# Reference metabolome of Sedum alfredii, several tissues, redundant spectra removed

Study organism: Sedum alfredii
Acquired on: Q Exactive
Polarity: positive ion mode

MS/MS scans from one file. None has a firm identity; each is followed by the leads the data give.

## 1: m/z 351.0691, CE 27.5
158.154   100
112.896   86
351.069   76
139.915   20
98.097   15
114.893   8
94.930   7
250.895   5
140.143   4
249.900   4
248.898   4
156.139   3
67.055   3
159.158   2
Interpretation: Fragments with one fitting formula: 98.097 C6H12N+.

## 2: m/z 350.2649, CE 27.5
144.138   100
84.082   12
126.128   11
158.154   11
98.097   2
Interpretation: Fragments with one fitting formula: 158.154 C9H20NO+, 144.138 C8H18NO+, 126.128 C8H16N+, 84.082 C5H10N+. Formula candidates: C16H36N3O5+ 0.10.

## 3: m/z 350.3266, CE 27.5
151.097   100 C6H15O4+
57.071   89 C4H9+
71.086   71 C5H11+
89.060   63
85.102   52 C6H13+
333.301   35 C19H41O4+
133.086   19
99.117   8 C7H15+
69.071   6 C5H9+
93.071   6 C7H9+
113.133   5 C8H17+
121.102   5 C9H13+
81.071   5 C6H9+
95.086   5 C7H11+
Interpretation: Tentatively 2-[2-(2-tridecoxyethoxy)ethoxy]ethanol, CCCCCCCCCCCCCOCCOCCOCCO or a related isomer (C19H40O4, [M+NH4]+). Confidence 0.57.
Ranked candidates for C19H40O4 [M+NH4]+: 57% 2-[2-(2-tridecoxyethoxy)ethoxy]ethanol, CCCCCCCCCCCCCOCCOCCOCCO; 7% 2-[2-[2-(11-methyldodecoxy)ethoxy]ethoxy]ethanol, CC(C)CCCCCCCCCCOCCOCCOCCO; 36% not listed

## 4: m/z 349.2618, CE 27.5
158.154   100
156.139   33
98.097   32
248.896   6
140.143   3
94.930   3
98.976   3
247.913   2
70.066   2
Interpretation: Fragments with one fitting formula: 158.154 C9H20NO+, 156.139 C9H18NO+, 98.097 C6H12N+.

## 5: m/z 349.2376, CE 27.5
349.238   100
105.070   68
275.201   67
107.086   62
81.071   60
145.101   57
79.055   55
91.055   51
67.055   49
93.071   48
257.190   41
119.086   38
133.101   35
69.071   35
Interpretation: Fragments with one fitting formula: 145.101 C11H13+, 133.101 C10H13+, 119.086 C9H11+, 107.086 C8H11+, 105.070 C8H9+, 93.071 C7H9+, 91.055 C7H7+, 81.071 C6H9+, 79.055 C6H7+. Often a marker: 91.055 (benzyl or tropylium); isomers are possible.

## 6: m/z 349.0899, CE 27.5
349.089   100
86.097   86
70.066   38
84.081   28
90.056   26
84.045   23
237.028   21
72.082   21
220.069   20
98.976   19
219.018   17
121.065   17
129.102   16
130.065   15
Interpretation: Fragments with one fitting formula: 130.065 C9H8N+, 129.102 C6H13N2O+, 121.065 C8H9O+, 90.056 C3H8NO2+, 86.097 C5H12N+, 84.081 C5H10N+, 84.045 C4H6NO+. Often a marker: 130.065 (indole methylene), 86.097 (leucine or isoleucine immonium), 84.081 (lysine or pipecolate immonium); isomers are possible.

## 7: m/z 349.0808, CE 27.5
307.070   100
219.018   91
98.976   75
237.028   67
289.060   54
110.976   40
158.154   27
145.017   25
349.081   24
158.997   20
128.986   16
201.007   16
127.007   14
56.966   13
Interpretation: Reads as calcium adduct ion (CaC12H21O9+). Confidence 0.66.

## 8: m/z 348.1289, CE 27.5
124.076   100 C7H10NO+
348.128   50 C14H22NO9+ precursor
142.086   29 C7H12NO2+
70.066   15 C4H8N+
84.081   13 C5H10N+
85.029   11 C4H5O2+
166.086   10 C9H12NO2+
86.097   10 C5H12N+
109.029   8 C6H5O2+
72.082   8 C4H10N+
81.034   8 C5H5O+
103.039   8 C4H7O3+
120.081   8 C8H10N+
70.030   7 C3H4NO+
Interpretation: Ion formula probably C14H22NO9+. Confidence 0.80.

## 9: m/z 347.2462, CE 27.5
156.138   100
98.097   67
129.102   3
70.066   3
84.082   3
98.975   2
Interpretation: Fragments with one fitting formula: 156.138 C9H18NO+, 98.097 C6H12N+.

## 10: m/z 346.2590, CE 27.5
173.118   100 C9H17O3+
109.102   73 C8H13+
67.055   56 C5H7+
81.071   28 C6H9+
155.107   25 C9H15O2+
91.055   18 C7H7+
55.055   17 C4H7+
275.201   16 C18H27O2+
105.071   16 C8H9+
70.066   15
119.086   14 C9H11+
79.055   13 C6H7+
83.086   12 C6H11+
93.070   12 C7H9+
Interpretation: Ion C18H36NO5+, likely [M+NH4]+ of C18H32O5; structure open. Confidence 0.84.

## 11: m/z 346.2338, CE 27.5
86.097   100 C5H12N+
98.061   34 C5H8NO+
199.181   29 C11H23N2O+
227.175   16 C12H23N2O2+
84.081   10 C5H10N+
70.066   8 C4H8N+
69.071   5 C5H9+
72.082   5 C4H10N+
129.102   5 C6H13N2O+
233.149   4
328.223   4
215.139   3
74.061   3
120.066   3
Interpretation: Tentatively Leu-Leu-Thr, CC(C)CC(N)C(=O)NC(CC(C)C)C(=O)NC(C(=O)O)C(C)O or a related isomer (C16H31N3O5, [M+H]+). Confidence 0.50.

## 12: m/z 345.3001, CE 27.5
81.071   100 C6H9+
95.086   74 C7H11+
69.071   49 C5H9+
123.117   35 C9H15+
109.102   30 C8H13+
149.133   29 C11H17+
93.071   28 C7H9+
137.133   27 C10H17+
107.086   26 C8H11+
67.055   22 C5H7+
55.055   19 C4H7+
111.081   18 C7H11O+
83.086   18 C6H11+
309.279   15 C20H37O2+
Interpretation: Ion C20H41O4+, likely [M+H]+ of C20H40O4; structure open. Confidence 0.85.

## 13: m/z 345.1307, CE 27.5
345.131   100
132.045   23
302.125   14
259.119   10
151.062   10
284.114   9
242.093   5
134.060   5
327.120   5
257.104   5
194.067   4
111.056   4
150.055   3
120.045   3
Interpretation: Losses from the precursor: H2O to 327.120, HNCO to 302.125. Formula candidates: C15H17N6O4+ 0.62. The first would be C15H16N6O4 as [M+H]+. Assuming C15H17N6O4+: fragment formulas: 327.120 C15H15N6O3+, 302.125 C14H16N5O3+, 284.114 C14H14N5O2+, 259.119 C13H15N4O2+, 257.104 C13H13N4O2+, 242.093 C13H12N3O2+, 194.067 C7H8N5O2+, 151.062 C6H7N4O+, 150.055 C8H8NO2+, 134.060 C8H8NO+, 132.045 C8H6NO+, 120.045 C7H6NO+, 111.056 C5H7N2O+.

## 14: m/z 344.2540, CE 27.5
86.097   100 C5H12N+
72.082   79 C4H10N+
185.165   53 C10H21N2O+
213.160   34 C11H21N2O2+
245.186   9 C12H25N2O3+
55.055   7 C4H7+
326.161   5
98.060   3
132.102   3
70.066   2
199.180   2
231.170   2
Interpretation: Tentatively Val-Leu-Ile, CCC(C)C(NC(=O)C(CC(C)C)NC(=O)C(N)C(C)C)C(=O)O or a related isomer (C17H33N3O4, [M+H]+). Class: Polypeptides. Confidence 0.52.
Ranked candidates for C17H33N3O4 [M+H]+: 6% Val-Ile-Ile, CCC(C)C(NC(=O)C(NC(=O)C(N)C(C)C)C(C)CC)C(=O)O; 4% Val-Ile-Leu, CCC(C)C(NC(=O)C(N)C(C)C)C(=O)NC(CC(C)C)C(=O)O; 3% Val-Leu-Ile, CCC(C)C(NC(=O)C(CC(C)C)NC(=O)C(N)C(C)C)C(=O)O; 87% not listed

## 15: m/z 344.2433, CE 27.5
241.236   100
67.055   49 C5H7+
93.071   47 C7H9+
81.071   43 C6H9+
79.055   42 C6H7+
95.086   41 C7H11+
91.055   37 C7H7+
55.055   34 C4H7+
105.070   31 C8H9+
107.086   27 C8H11+
121.102   25 C9H13+
69.071   24 C5H9+
240.232   23 C15H30NO+
70.066   23
Interpretation: Ion formula C18H34NO5+; adduct and structure open. Confidence 1.00.
